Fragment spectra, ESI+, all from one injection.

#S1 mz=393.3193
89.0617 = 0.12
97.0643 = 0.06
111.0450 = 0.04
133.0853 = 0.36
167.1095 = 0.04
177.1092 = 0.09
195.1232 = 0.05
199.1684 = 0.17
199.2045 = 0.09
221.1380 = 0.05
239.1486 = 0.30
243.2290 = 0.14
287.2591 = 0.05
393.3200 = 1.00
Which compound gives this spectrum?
Tentative composition C21H45O6+. Eluted at 5.6 min.
Peak formulas, by exact mass: 97.0643 C6H9O+; 111.0450 C6H7O2+; 195.1232 C8H19O5+; 199.1684 C12H23O2+; 199.2045 C13H27O+; 239.1486 C10H23O6+; 287.2591 C17H35O3+; 393.3200 C21H45O6+ (precursor)
Ranked candidates for C21H44O6 [M+H]+: 2-[2-[2-[2-(2-undecoxyethoxy)ethoxy]ethoxy]ethoxy]ethanol, CCCCCCCCCCCOCCOCCOCCOCCOCCO (0.29); CCCCCCCC(C)CCOCCOCCOCCOCCOCCO (0.04); CCCCCCC(C)CCCOCCOCCOCCOCCOCCO (0.04); CCCC(C)CCCCCCOCCOCCOCCOCCOCCO (0.03); none of these (0.60)

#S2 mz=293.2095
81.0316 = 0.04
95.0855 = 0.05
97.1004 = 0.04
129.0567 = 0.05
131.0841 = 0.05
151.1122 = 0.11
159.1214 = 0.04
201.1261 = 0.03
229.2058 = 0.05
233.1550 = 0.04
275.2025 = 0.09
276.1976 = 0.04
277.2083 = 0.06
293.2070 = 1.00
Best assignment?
By mass alone: 151.1122 C10H15O+, 97.1004 C7H13+, 95.0855 C7H11+. Eluted at 5.6 min.

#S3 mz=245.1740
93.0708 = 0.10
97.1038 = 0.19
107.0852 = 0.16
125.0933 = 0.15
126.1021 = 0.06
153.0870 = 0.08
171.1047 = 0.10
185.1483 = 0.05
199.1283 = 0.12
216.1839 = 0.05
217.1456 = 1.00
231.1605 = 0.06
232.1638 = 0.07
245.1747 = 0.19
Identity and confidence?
Ion formula C13H25O4+; adduct and structure open. This scan alone may not settle the call. Some main peaks are unassigned, so the spectrum may be mixed. Eluted at 5.7 min.

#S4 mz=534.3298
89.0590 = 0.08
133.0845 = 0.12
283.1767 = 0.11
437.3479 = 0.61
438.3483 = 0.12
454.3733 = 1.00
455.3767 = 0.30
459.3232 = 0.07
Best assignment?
Likely formula C23H48O10S ([M+NH4]+, ion C23H52NO10S+). Eluted at 5.7 min.

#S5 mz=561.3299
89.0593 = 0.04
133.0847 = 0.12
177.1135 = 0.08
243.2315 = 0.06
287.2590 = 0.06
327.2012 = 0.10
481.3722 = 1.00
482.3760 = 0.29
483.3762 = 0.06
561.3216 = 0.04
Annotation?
Likely CCCCCCCCCCCOCCOCCOCCOCCOCCOCCOCCOS(=O)(=O)O or a close isomer (C25H52O11S, [M+H]+). Likely class: Organic sulfuric acids and derivatives. Eluted at 5.7 min.
Peak formulas, by exact mass: 89.0593 C4H9O2+; 133.0847 C6H13O3+; 243.2315 C15H31O2+; 287.2590 C17H35O3+; 327.2012 C14H31O8+; 481.3722 C25H53O8+ loss of SO3
Ranked candidates for C25H52O11S [M+H]+: CCCCCCCCCCCOCCOCCOCCOCCOCCOCCOCCOS(=O)(=O)O (0.74); none of these (0.26)

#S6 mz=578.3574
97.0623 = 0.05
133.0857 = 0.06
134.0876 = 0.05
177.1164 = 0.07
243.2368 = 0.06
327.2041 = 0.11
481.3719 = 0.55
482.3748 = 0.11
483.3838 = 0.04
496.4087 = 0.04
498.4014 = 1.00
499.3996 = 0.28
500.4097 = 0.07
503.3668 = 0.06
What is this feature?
Tentative composition C25H56NO11S+. This ion alone may not settle the call. Eluted at 5.7 min.

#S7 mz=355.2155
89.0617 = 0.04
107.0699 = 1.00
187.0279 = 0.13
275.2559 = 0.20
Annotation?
Likely 2-(2-dodecoxyethoxy)ethyl hydrogen sulfate, CCCCCCCCCCCCOCCOCCOS(=O)(=O)O or a close isomer (C16H34O6S, [M+H]+). Likely class: Organic sulfuric acids and derivatives. Eluted at 5.7 min.
Peak formulas, by exact mass: 107.0699 C4H11O3+; 187.0279 C4H11O6S+; 275.2559 C16H35O3+ loss of SO3
Ranked candidates for C16H34O6S [M+H]+: 2-(2-dodecoxyethoxy)ethyl hydrogen sulfate, CCCCCCCCCCCCOCCOCCOS(=O)(=O)O (0.74); none of these (0.26)

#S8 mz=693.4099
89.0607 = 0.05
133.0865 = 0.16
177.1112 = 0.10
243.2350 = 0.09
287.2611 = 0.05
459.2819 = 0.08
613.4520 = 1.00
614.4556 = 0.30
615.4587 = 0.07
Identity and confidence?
Tentative composition C31H65O14S+. Eluted at 5.7 min.
Peak formulas, by exact mass: 89.0607 C4H9O2+; 133.0865 C6H13O3+; 177.1112 C8H17O4+; 459.2819 C20H43O11+; 613.4520 C31H65O11+ loss of SO3
Ranked candidates for C31H64O14S [M+H]+: CCCCCCCCCCCOCCOCCOCCOCCOCCOCCOCCOCCOCCOCCOS(=O)(=O)O (in silico) (0.17); none of these (0.83)

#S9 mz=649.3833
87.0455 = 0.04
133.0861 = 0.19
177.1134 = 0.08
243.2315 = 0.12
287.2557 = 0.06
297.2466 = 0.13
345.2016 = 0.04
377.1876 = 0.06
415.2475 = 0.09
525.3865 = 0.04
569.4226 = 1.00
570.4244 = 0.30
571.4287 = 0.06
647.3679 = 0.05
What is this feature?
Likely formula C29H60O13S ([M+H]+, ion C29H61O13S+). Likely class: Organic sulfuric acids and derivatives. Eluted at 5.7 min.
Peak formulas, by exact mass: 133.0861 C6H13O3+; 243.2315 C15H31O2+; 287.2557 C17H35O3+; 569.4226 C29H61O10+ loss of SO3
Ranked candidates for C29H60O13S [M+H]+: CCCCCCCCCCCOCCOCCOCCOCCOCCOCCOCCOCCOCCOS(=O)(=O)O (in silico) (0.19); none of these (0.81)

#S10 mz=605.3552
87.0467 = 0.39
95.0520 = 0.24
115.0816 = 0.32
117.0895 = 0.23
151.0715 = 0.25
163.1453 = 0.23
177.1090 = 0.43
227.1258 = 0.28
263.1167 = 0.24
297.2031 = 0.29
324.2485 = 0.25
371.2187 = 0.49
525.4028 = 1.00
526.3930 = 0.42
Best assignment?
Ion formula C27H57O12S+; adduct and structure open. This scan alone may not settle the call. Eluted at 5.7 min.

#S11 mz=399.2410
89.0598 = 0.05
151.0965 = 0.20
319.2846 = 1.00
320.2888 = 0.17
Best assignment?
Likely formula C18H38O7S ([M+H]+, ion C18H39O7S+). Likely class: Organic sulfuric acids and derivatives. This scan alone may not settle the call. Eluted at 5.8 min.
Peak formulas, by exact mass: 89.0598 C4H9O2+; 151.0965 C6H15O4+; 319.2846 C18H39O4+ loss of SO3
Ranked candidates for C18H38O7S [M+H]+: 2-[2-(2-dodecoxyethoxy)ethoxy]ethyl hydrogen sulfate, CCCCCCCCCCCCOCCOCCOCCOS(=O)(=O)O (0.40); none of these (0.60)

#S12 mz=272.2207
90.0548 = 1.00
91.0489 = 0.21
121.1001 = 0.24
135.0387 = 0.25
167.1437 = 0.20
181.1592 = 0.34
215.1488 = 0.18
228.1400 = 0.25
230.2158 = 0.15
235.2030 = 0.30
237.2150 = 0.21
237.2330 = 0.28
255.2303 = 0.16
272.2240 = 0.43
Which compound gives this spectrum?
Likely formula C15H29NO3 ([M+H]+, ion C15H30NO3+). Eluted at 5.8 min.

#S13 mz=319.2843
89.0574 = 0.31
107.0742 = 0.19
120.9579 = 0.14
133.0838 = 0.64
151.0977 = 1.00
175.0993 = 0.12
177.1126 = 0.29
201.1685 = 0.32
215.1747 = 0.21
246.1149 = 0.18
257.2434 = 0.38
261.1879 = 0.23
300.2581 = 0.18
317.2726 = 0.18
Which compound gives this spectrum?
Likely formula C18H38O4 ([M+H]+, ion C18H39O4+). Some main peaks are unassigned, so the spectrum may be mixed. Eluted at 5.8 min.

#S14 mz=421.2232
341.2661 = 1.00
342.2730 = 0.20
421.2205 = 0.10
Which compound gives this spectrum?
Likely 2-[2-(2-dodecoxyethoxy)ethoxy]ethyl hydrogen sulfate, CCCCCCCCCCCCOCCOCCOCCOS(=O)(=O)O or a close isomer (C18H38O7S, [M+Na]+). Eluted at 5.8 min.
Peak formulas, by exact mass: 341.2661 C18H38NaO4+ loss of SO3; 421.2205 C18H38NaO7S+ (precursor)
Ranked candidates for C18H38O7S [M+Na]+: 2-[2-(2-dodecoxyethoxy)ethoxy]ethyl hydrogen sulfate, CCCCCCCCCCCCOCCOCCOCCOS(=O)(=O)O (0.71); none of these (0.29)

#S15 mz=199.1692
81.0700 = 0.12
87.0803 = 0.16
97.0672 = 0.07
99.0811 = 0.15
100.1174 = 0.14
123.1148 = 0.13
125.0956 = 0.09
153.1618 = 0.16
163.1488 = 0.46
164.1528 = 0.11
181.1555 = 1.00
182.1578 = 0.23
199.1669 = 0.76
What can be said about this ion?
Losses from the precursor: 2 H2O to 163.1488. By mass alone: 99.0811 C6H11O+, 81.0700 C6H9+. Eluted at 5.8 min.

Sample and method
Organism: Homo sapiens
Instrument: maXis
Preparation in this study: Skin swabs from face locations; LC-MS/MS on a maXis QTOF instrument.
Material: facial skin swab
Treatment: Colgate facial cleanser
Time: day 14, 24 hours after use
Project: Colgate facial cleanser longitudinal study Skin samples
Tags: Facial cleanser, skin, temporal
